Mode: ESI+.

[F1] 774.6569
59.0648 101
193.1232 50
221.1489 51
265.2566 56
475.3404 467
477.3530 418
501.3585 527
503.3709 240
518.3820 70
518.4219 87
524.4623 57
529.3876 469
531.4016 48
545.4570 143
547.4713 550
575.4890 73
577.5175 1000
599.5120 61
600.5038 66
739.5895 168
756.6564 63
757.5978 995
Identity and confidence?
Tentative composition C48H88NO6+. Retention 8.6 min.

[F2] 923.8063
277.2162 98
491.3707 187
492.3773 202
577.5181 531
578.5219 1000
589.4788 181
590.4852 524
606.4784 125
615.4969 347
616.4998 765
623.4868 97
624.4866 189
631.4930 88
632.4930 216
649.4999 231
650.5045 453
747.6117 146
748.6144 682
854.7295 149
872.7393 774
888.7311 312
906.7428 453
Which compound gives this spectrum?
Tentative composition C55H107N2O8+. Another ion of the same compound would help confirm this. Retention 8.6 min.
Fragment ions: 631.4930 = C34H67N2O8+; 624.4866 = C36H66NO7+; 623.4868 = C37H67O7+; 615.4969 = C34H67N2O7+; 589.4788 = C32H65N2O7+; 277.2162 = C18H29O2+

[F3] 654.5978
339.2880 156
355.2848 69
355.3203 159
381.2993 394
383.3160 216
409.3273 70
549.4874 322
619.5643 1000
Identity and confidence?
Ion C40H80NO5+, likely [M+NH4]+ of C40H76O5; structure open. A better scan would help confirm this. Retention 8.6 min.
Fragment ions: 619.5643 = C40H75O4+ loss of H2O + NH3; 383.3160 = C23H43O4+; 355.3203 = C22H43O3+; 355.2848 = C21H39O4+; 339.2880 = C21H39O3+

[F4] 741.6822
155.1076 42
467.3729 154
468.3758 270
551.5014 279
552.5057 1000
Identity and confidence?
Formula candidates: C48H89N2O3+ (score 0.68, explains 66%). If right, neutral C48H88N2O3, [M+H]+. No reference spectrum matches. Retention 8.6 min.

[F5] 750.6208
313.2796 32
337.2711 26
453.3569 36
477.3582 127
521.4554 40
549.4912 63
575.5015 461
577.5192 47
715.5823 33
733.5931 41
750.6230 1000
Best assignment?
Tentative composition C45H84NO7+. Retention 8.6 min.
Fragment ions: 750.6230 = C45H84NO7+ (precursor); 733.5931 = C45H81O7+ loss of NH3; 715.5823 = C45H79O6+ loss of H2O + NH3; 577.5192 = C37H69O4+ loss of C8H15NO3; 575.5015 = C37H67O4+ loss of C8H17NO3; 549.4912 = C35H65O4+; 521.4554 = C33H61O4+; 477.3582 = C29H49O5+; 453.3569 = C27H49O5+; 337.2711 = C21H37O3+

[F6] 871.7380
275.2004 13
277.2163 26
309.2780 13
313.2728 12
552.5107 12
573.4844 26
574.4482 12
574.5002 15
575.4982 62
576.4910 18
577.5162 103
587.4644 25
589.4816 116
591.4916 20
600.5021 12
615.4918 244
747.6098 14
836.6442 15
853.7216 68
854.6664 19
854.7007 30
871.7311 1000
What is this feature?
Tentative composition C55H99O7+. Retention 8.6 min.
Fragment ions: 871.7311 = C55H99O7+ (precursor); 853.7216 = C55H97O6+ loss of H2O; 747.6098 = C46H83O7+ loss of C9H16; 589.4816 = C37H65O5+; 587.4644 = C37H63O5+; 577.5162 = C37H69O4+; 575.4982 = C37H67O4+; 573.4844 = C37H65O4+; 313.2728 = C19H37O3+; 309.2780 = C20H37O2+; 277.2163 = C18H29O2+; 275.2004 = C18H27O2+

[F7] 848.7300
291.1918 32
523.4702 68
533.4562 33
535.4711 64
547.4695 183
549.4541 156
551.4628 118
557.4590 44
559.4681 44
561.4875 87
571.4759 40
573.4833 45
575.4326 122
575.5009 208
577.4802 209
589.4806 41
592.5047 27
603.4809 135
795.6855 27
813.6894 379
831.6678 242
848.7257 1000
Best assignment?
Tentative composition C52H98NO7+. Retention 8.7 min.
Fragment ions: 848.7257 = C52H98NO7+ (precursor); 813.6894 = C52H93O6+ loss of H2O + NH3; 795.6855 = C52H91O5+ loss of 2 H2O + NH3; 589.4806 = C37H65O5+; 577.4802 = C36H65O5+; 575.5009 = C37H67O4+; 573.4833 = C37H65O4+; 561.4875 = C36H65O4+; 559.4681 = C36H63O4+; 551.4628 = C34H63O5+; 549.4541 = C34H61O5+; 547.4695 = C35H63O4+; 535.4711 = C34H63O4+; 533.4562 = C34H61O4+; 523.4702 = C33H63O4+

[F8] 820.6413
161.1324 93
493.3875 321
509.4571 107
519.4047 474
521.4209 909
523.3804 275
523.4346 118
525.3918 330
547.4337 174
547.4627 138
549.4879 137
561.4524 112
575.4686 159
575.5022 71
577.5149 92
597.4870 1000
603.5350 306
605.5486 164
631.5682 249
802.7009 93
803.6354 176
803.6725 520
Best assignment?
Tentative composition C52H86NO6+. Retention 8.8 min.
Fragment ions: 631.5682 = C41H75O4+ loss of C11H11NO2; 605.5486 = C39H73O4+; 603.5350 = C39H71O4+; 597.4870 = C39H65O4+; 577.5149 = C37H69O4+; 575.5022 = C37H67O4+; 575.4686 = C36H63O5+; 561.4524 = C35H61O5+; 549.4879 = C35H65O4+; 547.4337 = C34H59O5+; 525.3918 = C34H53O4+; 523.4346 = C32H59O5+; 523.3804 = C34H51O4+; 521.4209 = C32H57O5+; 519.4047 = C32H55O5+; 509.4571 = C32H61O4+; 493.3875 = C30H53O5+; 161.1324 = C12H17+

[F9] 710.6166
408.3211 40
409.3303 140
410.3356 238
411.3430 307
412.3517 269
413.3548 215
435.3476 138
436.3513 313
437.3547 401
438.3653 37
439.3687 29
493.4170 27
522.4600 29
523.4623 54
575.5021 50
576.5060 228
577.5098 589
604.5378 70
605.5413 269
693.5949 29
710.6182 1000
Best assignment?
Tentative composition C43H82NO6+. The selected precursor is its M+2 isotope peak. Retention 8.8 min.

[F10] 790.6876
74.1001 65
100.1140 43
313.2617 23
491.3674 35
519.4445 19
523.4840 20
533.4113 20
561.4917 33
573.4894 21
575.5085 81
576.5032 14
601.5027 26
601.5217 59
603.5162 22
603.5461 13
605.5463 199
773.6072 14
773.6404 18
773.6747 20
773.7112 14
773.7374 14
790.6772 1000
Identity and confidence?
Tentative composition C49H92NO6+. Class: Glycerolipids. Retention 8.9 min.
Fragment ions: 605.5463 = C39H73O4+ loss of C10H19NO2; 601.5217 = C39H69O4+ loss of C10H23NO2; 576.5032 = C36H66NO4+; 573.4894 = C37H65O4+; 561.4917 = C36H65O4+; 519.4445 = C33H59O4+

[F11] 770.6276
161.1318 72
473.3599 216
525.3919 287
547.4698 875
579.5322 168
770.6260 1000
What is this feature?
Tentative composition C48H84NO6+. Retention 8.9 min.
Fragment ions: 770.6260 = C48H84NO6+ (precursor); 579.5322 = C37H71O4+ loss of C11H13NO2; 547.4698 = C35H63O4+; 525.3919 = C34H53O4+; 473.3599 = C30H49O4+; 161.1318 = C12H17+

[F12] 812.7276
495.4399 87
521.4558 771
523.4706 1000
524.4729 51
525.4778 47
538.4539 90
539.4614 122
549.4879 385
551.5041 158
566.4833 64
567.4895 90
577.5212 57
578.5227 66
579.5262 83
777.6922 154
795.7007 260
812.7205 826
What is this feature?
Losses from the precursor: NH3 to 795.7007, H2O + NH3 to 777.6922. Formula: undetermined. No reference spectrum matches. Retention 8.9 min.

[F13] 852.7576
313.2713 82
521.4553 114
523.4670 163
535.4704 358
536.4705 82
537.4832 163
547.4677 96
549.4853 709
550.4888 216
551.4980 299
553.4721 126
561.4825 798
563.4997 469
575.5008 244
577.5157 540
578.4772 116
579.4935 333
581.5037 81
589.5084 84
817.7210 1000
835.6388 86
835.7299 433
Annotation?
Tentative composition C52H102NO7+. Retention 8.9 min.
Fragment ions: 817.7210 = C52H97O6+ loss of H2O + NH3; 589.5084 = C34H69O7+; 579.4935 = C36H67O5+; 577.5157 = C37H69O4+; 563.4997 = C36H67O4+; 549.4853 = C35H65O4+; 537.4832 = C34H65O4+; 536.4705 = C33H62NO4+; 535.4704 = C34H63O4+; 521.4553 = C33H61O4+; 313.2713 = C19H37O3+

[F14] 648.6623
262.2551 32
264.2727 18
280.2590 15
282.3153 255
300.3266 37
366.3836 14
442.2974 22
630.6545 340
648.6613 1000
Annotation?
Ion C43H86NO2+, likely [M+H]+ of C43H85NO2; structure open. Retention 9.0 min.
Chance of each structure for C43H85NO2 [M+H]+: CCCCCCCCC=CCCCCCCCCCCCCCC(=O)NC(CC)C(O)CCCCCCCCCCCCCCC (in silico): 9%; CCCCCCCCC=CCCCCCCCCCCCCCC(=O)NC(C)C(O)CCCCCCCCCCCCCCCC (in silico): 5%; CCCCCCCCC=CCCCCCCCCCCCCCC(=O)NC(CO)C(C)CCCCCCCCCCCCCCC (in silico): 4%; something else: 82%
Fragment ions: 648.6613 = C43H86NO2+ (precursor); 630.6545 = C43H84NO+ loss of H2O; 300.3266 = C19H42NO+; 282.3153 = C19H40N+; 262.2551 = C18H32N+

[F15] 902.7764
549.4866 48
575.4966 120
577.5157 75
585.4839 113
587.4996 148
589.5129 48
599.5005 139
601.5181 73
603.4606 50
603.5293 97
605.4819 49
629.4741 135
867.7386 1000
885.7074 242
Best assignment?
Tentative composition C56H104NO7+. The call may need more than this one scan. Retention 9.0 min.
Fragment ions: 867.7386 = C56H99O6+ loss of H2O + NH3; 605.4819 = C37H65O6+; 603.5293 = C39H71O4+; 603.4606 = C37H63O6+; 601.5181 = C39H69O4+; 599.5005 = C39H67O4+; 587.4996 = C38H67O4+; 585.4839 = C38H65O4+; 577.5157 = C37H69O4+; 549.4866 = C35H65O4+

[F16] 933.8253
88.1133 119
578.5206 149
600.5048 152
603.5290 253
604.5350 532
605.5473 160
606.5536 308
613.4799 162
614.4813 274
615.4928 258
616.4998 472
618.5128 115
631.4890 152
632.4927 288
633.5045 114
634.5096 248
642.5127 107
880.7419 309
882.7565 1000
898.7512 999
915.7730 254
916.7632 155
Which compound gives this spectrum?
Tentative composition C57H109N2O7+. Another ion of the same compound would help confirm this. Retention 9.2 min.

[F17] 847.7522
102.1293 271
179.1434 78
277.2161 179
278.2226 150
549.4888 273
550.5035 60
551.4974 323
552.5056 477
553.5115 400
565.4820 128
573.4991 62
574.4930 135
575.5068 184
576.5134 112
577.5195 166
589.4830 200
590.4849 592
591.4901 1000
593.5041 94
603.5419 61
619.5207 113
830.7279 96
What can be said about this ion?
Tentative composition C53H100NO6+. The selected precursor is its M+1 isotope peak. Retention 9.3 min.

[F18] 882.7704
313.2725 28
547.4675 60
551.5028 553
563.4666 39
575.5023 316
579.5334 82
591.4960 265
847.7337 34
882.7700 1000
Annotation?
Tentative composition C53H104NO8+. Retention 9.3 min.

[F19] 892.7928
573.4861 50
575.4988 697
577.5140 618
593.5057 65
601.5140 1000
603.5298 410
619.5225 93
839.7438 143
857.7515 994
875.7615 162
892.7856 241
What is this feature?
Composition C55H106NO7+; not identified further. Class: Glycerolipids. Retention 9.3 min.
Fragment ions: 892.7856 = C55H106NO7+ (precursor); 857.7515 = C55H101O6+ loss of H2O + NH3; 839.7438 = C55H99O5+ loss of 2 H2O + NH3; 603.5298 = C39H71O4+; 577.5140 = C37H69O4+; 575.4988 = C37H67O4+

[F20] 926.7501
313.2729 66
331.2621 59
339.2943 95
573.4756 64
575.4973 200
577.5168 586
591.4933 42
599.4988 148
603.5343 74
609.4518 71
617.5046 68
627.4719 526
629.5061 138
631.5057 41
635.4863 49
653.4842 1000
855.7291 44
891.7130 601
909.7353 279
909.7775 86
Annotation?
Tentative composition C54H105NO8P+. Retention 9.4 min.
Chance of each structure for C54H101O8P [M+NH4]+: CCCCCCCC=CCC=CCCCCCCCCCCCC(=O)OC(COC(=O)CCCCCCCCCCCCCC=CCCCCCCCCCC)COP(=O)(O)OC: 30%; CCCCCCCC=CCC=CCCCCCCCCCCCCCC(=O)OC(COC(=O)CCCCCCCCCCCC=CCCCCCCCCCC)COP(=O)(O)OC: 16%; CCCCCC=CCC=CCC=CCCCCCCCCC(=O)OC(COC(=O)CCCCCCCCCCCCCCCCCCCCCCCCCC)COP(=O)(O)OCC: 7%; something else: 47%
Fragment ions: 909.7353 = C54H102O8P+ loss of NH3; 891.7130 = C54H100O7P+ loss of H2O + NH3; 631.5057 = C36H72O6P+; 627.4719 = C36H68O6P+; 609.4518 = C32H66O8P+; 603.5343 = C39H71O4+; 577.5168 = C37H69O4+; 331.2621 = C22H35O2+; 313.2729 = C19H37O3+

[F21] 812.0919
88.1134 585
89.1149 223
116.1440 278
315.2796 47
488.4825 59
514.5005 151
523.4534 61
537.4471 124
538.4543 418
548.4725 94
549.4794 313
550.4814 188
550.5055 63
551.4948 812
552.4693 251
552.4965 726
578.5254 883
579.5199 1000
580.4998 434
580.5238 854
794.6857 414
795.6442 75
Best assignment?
Low-mass fragments fit 116.1440 C7H18N+, 88.1134 C5H14N+. Formula: undetermined. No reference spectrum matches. Retention 9.4 min.

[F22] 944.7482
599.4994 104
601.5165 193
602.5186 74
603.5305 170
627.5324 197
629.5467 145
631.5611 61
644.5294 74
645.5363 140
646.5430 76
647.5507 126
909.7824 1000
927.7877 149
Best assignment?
Tentative composition C57H102NO9+. Retention 9.5 min.

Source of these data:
Organism or sample type: Homo sapiens
Dose: 1 uM
Time: 7 days
Material: white adipose tissue
Method: positive ion mode
Data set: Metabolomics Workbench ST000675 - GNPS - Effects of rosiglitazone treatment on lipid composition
